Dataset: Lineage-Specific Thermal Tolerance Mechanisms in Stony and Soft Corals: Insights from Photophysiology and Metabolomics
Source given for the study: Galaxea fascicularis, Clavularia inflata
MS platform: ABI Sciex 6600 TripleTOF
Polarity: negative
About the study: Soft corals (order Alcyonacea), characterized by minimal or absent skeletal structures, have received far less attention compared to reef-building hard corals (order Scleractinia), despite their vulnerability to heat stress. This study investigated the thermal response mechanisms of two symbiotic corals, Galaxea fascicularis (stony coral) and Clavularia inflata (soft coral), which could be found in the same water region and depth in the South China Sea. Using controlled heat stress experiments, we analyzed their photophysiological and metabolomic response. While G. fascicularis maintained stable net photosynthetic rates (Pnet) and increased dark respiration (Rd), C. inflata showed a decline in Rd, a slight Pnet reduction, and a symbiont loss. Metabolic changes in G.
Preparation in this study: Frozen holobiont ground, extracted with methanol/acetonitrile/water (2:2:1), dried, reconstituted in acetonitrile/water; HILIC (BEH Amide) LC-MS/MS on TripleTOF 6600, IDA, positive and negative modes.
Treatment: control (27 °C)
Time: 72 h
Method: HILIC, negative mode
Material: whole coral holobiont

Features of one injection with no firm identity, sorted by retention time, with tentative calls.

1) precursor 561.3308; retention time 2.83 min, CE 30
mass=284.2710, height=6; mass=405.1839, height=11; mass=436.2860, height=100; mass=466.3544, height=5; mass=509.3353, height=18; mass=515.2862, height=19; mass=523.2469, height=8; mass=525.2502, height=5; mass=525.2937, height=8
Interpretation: Neutral losses: C2H6O to 515.2862. Ranked ion formulas (unconfirmed): C34H45N2O5- (score 0.09, explains 75%).

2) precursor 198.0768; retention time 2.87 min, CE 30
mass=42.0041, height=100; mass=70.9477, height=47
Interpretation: Tentative composition C9H12NO4-. This ion alone may not settle the call. Some main peaks are unassigned, so the spectrum may be mixed. The spectrum may be mixed.

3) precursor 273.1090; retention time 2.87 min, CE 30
mass=41.9990, height=20 <CNO->; mass=42.0042, height=4; mass=99.0211, height=40 <C3H3N2O2->; mass=130.0908, height=55; mass=140.0727, height=8 <C7H10NO2->; mass=141.1051, height=20 <C7H13N2O->; mass=142.0140, height=24 <C5H4NO4->; mass=153.1078, height=17; mass=169.0987, height=100 <C8H13N2O2->
Interpretation: Tentative composition C11H17N2O6-. Class: Carboxylic acids and derivatives. Estimated probability 0.80.

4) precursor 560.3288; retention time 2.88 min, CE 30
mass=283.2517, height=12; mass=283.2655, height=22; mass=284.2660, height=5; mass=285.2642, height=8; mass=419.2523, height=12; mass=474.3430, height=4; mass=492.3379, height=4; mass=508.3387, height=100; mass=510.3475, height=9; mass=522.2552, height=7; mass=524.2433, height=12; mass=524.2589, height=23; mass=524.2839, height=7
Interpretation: Probably LPC 18:0, C26H54NO7P, as [M+Cl]-. The selected precursor is its M+2 isotope peak. Estimated probability 0.75.

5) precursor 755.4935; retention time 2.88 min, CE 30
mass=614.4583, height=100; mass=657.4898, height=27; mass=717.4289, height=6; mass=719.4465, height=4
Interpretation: Ranked ion formulas (unconfirmed): C41H72ClN2O8- (score 0.16, explains 82%).

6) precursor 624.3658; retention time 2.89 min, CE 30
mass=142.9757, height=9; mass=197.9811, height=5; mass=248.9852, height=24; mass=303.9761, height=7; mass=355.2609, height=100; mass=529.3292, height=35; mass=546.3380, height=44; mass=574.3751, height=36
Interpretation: Ranked ion formulas (unconfirmed): C33H55NO8P- (score 0.54, explains 100%). If right, neutral C33H56NO8P, [M-H]-. Assuming C33H55NO8P-: fragment formulas: 529.3292 C28H50O7P-, 197.9811 C3H5NO7P-, 142.9757 CH4O6P-.

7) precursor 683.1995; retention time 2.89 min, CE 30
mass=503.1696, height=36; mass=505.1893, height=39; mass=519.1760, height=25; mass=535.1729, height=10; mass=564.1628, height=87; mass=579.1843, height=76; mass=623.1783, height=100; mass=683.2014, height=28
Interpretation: Neutral losses: C2H4O2 to 623.1783. Ranked ion formulas (unconfirmed): C34H35O15- (score 0.26, explains 100%).

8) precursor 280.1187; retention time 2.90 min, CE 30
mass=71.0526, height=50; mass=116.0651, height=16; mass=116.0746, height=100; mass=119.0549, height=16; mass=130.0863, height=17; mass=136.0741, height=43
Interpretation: Tentative composition C14H18NO5-. Some main peaks are unassigned, so the spectrum may be mixed.

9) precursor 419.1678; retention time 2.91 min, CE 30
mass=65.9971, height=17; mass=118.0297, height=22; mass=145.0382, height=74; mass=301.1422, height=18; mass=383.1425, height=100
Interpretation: Ranked ion formulas (unconfirmed): C17H27N2O10- (score 0.15, explains 100%).

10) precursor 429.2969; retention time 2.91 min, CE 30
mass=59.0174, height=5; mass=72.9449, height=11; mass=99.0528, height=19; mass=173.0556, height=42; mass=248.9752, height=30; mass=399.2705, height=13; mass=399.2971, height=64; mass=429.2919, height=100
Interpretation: Ion formula C22H41N2O6-; adduct and structure open. A better scan would help confirm this.

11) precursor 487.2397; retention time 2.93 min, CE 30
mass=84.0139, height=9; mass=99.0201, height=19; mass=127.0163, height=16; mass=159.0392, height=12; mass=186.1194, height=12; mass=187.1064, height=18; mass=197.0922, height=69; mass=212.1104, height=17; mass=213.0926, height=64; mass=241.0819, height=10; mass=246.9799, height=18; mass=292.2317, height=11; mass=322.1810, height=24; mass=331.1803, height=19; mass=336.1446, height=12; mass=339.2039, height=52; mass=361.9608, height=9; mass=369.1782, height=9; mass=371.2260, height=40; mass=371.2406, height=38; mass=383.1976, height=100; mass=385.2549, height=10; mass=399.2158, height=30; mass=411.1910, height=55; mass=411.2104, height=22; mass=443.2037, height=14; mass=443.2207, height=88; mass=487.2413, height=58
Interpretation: Ranked ion formulas (unconfirmed): C21H35N4O9- (score 0.11, explains 93%).

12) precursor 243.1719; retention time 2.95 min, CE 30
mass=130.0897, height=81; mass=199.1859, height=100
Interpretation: Ion formula C12H23N2O3-; adduct and structure open. A better scan would help confirm this.

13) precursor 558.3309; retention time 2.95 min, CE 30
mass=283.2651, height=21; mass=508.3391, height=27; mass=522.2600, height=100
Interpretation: Tentative composition C26H54ClNO7P-. Some main peaks are unassigned, so the spectrum may be mixed. The spectrum may be mixed.

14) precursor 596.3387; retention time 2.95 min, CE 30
mass=218.1038, height=14 <C9H16NO5->; mass=283.2440, height=15 <C21H31->; mass=327.2335, height=62 <C22H31O2->; mass=501.2831, height=5; mass=546.3453, height=100 <C31H48NO7->
Interpretation: Tentatively LDGCC 22:6, CCC=CCC=CCC=CCC=CCC=CCC=CCCC(=O)OCC(O)COC(OCC[N+](C)(C)C)C(=O)[O-] or a related isomer (C32H51NO7, [M+Cl]-). Estimated probability 0.52.

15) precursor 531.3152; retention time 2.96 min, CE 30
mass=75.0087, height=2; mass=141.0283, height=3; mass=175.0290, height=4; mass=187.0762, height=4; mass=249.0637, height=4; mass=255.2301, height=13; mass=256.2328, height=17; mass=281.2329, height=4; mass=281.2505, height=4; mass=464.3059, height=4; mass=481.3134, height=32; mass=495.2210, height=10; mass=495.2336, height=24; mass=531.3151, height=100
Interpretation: Ion formula C27H47O10-; adduct and structure open. A better scan would help confirm this.

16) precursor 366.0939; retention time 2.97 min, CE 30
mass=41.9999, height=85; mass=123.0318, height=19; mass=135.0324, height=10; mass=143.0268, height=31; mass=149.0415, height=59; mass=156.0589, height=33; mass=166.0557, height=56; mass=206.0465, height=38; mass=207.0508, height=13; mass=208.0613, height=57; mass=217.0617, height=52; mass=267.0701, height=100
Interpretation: Ranked ion formulas (unconfirmed): C16H20N3O3S2- (score 0.51, explains 100%); C13H21NO9P- (score 0.23, explains 100%). If right, neutral C16H21N3O3S2, [M-H]-. Assuming C16H20N3O3S2-: main product ions: 217.0617 C11H9N2O3-, 166.0557 C5H12NO3S-, 156.0589 C6H10N3S-, 149.0415 C9H9S-, 123.0318 C4H11S2-, 41.9999 CNO-.

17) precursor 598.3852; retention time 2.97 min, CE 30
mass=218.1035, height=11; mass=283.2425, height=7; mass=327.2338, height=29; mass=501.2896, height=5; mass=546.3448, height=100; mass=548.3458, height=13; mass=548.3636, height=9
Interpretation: Ranked ion formulas (unconfirmed): C32H57NO7P- (score 0.54, explains 100%). If right, neutral C32H58NO7P, [M-H]-. Assuming C32H57NO7P-: assigned ions: 548.3458 C31H51NO5P-, 283.2425 C21H31-.

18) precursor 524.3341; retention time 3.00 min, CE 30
mass=218.1044, height=12 <C9H16NO5->; mass=236.1145, height=5; mass=255.2301, height=64 <C16H31O2->; mass=429.2974, height=4 <C20H46O7P->; mass=464.3118, height=62 <C23H47NO6P->; mass=466.3238, height=10; mass=474.3412, height=100
Interpretation: Tentative composition C25H51NO8P-. This ion alone may not settle the call. Estimated probability 0.71.

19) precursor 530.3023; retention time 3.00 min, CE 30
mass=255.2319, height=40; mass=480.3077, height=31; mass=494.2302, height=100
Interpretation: Ion formula C24H50ClNO7P-; adduct and structure open. Some main peaks are unassigned, so the spectrum may be mixed. The spectrum may be mixed.
